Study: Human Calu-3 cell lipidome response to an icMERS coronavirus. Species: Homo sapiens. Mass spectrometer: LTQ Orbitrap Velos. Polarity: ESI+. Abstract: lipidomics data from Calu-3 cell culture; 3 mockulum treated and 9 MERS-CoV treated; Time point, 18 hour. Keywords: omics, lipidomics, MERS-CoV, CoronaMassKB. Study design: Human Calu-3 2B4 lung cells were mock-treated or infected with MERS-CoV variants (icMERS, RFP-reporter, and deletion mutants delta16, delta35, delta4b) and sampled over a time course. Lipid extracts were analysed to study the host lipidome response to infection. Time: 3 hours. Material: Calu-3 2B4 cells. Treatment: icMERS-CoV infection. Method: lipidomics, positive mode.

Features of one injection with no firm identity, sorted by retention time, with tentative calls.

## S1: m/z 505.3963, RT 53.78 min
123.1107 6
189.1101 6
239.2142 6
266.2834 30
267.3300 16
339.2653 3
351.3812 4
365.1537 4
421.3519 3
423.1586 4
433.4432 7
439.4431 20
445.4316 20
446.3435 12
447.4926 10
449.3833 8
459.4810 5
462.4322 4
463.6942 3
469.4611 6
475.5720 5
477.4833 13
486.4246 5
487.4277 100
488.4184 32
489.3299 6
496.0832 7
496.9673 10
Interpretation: Tentative composition C30H53N2O4+. A better scan would help confirm this.

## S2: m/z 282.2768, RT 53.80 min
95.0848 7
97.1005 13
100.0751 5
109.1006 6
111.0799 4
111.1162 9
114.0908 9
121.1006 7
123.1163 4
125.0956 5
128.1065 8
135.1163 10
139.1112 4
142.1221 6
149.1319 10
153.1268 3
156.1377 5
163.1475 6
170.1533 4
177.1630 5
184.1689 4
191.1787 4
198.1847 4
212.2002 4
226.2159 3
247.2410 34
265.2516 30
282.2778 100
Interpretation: A weak lead: FA 18:1 amide, C18H35NO, [M+H]+.
Peaks:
282.2778 precursor
265.2516 C18H33O+ (NH3 lost)
247.2410 C18H31+ (H2O + NH3 lost)
226.2159 C14H28NO+ (C4H8 lost)
212.2002 C13H26NO+ (C5H10 lost)
198.1847 C12H24NO+ (C6H12 lost)
184.1689 C11H22NO+ (C7H14 lost)
170.1533 C10H20NO+
156.1377 C9H18NO+
153.1268 C10H17O+
149.1319 C11H17+
142.1221 C8H16NO+
139.1112 C9H15O+
135.1163 C10H15+
128.1065 C7H14NO+
125.0956 C8H13O+
123.1163 C9H15+
121.1006 C9H13+
114.0908 C6H12NO+
111.1162 C8H15+
111.0799 C7H11O+
109.1006 C8H13+
100.0751 C5H10NO+
97.1005 C7H13+
95.0848 C7H11+

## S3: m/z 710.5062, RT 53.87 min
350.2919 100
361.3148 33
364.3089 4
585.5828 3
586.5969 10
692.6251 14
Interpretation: Tentative composition C40H73NO7P+. A better scan would help confirm this.

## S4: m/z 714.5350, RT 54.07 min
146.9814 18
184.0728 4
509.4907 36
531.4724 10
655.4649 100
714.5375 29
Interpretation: Probably PC O-30:0, C38H78NO7P, as [M+Na]+.
Peaks:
714.5375 precursor
655.4649 C35H69NaO7P+ (C3H9N lost)
531.4724 C33H64NaO3+
509.4907 C33H65O3+
146.9814 C2H5NaO4P+

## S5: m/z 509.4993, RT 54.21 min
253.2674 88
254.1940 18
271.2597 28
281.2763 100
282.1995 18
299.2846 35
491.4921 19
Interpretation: Ion formula C32H65N2O2+; adduct and structure open. A better scan would help confirm this. Some main peaks are unassigned, so the spectrum may be mixed.

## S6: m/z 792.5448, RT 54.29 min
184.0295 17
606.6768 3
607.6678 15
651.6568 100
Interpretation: Tentative composition C45H79NO8P+. A better scan would help confirm this. Some main peaks are unassigned, so the spectrum may be mixed.

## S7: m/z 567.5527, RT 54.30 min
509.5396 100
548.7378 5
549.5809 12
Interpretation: Reads as inorganic or metal-containing ion. A better scan would help confirm this.

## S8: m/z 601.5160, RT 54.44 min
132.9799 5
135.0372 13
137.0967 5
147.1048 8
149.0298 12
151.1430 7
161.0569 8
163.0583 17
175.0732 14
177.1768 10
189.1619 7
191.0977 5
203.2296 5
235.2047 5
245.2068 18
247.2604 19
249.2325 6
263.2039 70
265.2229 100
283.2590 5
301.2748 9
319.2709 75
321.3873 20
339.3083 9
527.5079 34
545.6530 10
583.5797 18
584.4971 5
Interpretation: Tentative composition C39H69O4+. A better scan would help confirm this.

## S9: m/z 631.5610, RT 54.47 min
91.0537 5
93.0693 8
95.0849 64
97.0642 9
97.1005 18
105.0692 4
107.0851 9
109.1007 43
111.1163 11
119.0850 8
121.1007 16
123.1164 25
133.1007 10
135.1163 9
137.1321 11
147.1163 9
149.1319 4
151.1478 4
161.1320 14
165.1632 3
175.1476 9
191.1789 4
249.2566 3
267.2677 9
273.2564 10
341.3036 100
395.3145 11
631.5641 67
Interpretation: Ion C41H75O4+, likely [M+H-H2O]+ of C41H76O5; structure open. Class: Glycerolipids.
Peaks:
631.5641 precursor
395.3145 C24H43O4+
341.3036 C21H41O3+
273.2564 C20H33+
267.2677 C18H35O+
191.1789 C14H23+
175.1476 C13H19+
161.1320 C12H17+
151.1478 C11H19+
149.1319 C11H17+
147.1163 C11H15+
137.1321 C10H17+
135.1163 C10H15+
133.1007 C10H13+
123.1164 C9H15+
121.1007 C9H13+
119.0850 C9H11+
111.1163 C8H15+
109.1007 C8H13+
107.0851 C8H11+
97.1005 C7H13+
97.0642 C6H9O+
95.0849 C7H11+
93.0693 C7H9+
91.0537 C7H7+

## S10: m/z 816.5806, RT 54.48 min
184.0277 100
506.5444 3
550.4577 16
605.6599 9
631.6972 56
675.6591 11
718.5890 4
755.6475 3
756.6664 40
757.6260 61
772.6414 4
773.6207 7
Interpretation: Tentative composition C46H84NNaO7P+. Another ion of the same compound would help confirm this.

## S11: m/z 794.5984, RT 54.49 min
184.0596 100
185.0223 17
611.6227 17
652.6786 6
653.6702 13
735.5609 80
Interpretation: A weak lead: PC 38:3, C46H86NO8P, [M+H-H2O]+. A better scan would help confirm this.
Peaks:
184.0596 C8H10NO4+

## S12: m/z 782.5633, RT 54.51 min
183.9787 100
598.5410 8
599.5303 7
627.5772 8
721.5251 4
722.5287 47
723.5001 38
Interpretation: Probably PC 36:4, C44H80NO8P, as [M+H]+.

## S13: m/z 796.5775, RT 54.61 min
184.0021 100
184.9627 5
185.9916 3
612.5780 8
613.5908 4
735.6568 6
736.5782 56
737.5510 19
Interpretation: Tentative composition C45H83NO8P+.

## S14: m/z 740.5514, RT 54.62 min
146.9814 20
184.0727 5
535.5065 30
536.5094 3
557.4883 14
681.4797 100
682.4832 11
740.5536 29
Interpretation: A weak lead: PC O-32:1, C40H80NO7P, [M+Na]+.
Peaks:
740.5536 precursor
681.4797 C37H71NaO7P+ (C3H9N lost)
557.4883 C35H66NaO3+
535.5065 C35H67O3+
146.9814 C2H5NaO4P+

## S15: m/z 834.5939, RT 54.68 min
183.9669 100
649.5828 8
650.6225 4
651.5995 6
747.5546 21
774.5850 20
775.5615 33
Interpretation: Tentative composition C48H85NO8P+. A better scan would help confirm this. Some main peaks are unassigned, so the spectrum may be mixed.

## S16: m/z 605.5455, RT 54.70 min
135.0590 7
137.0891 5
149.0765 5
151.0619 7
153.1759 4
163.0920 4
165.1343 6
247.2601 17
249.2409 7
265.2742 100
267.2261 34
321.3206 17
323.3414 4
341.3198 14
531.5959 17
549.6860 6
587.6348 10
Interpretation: Ion formula C39H73O4+; adduct and structure open. A better scan would help confirm this.

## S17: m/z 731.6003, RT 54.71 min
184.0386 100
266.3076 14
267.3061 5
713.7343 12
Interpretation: Ion formula C41H84N2O6P+; adduct and structure open.

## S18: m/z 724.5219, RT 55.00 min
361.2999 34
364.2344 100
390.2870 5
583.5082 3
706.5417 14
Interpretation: Tentative composition C41H75NO7P+.

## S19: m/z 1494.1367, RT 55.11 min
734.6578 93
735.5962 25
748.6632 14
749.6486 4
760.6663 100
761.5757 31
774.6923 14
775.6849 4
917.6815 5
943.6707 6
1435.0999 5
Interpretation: Tentative composition C80H164N2NaO16P2+. Another ion of the same compound would help confirm this. Some main peaks are unassigned, so the spectrum may be mixed.
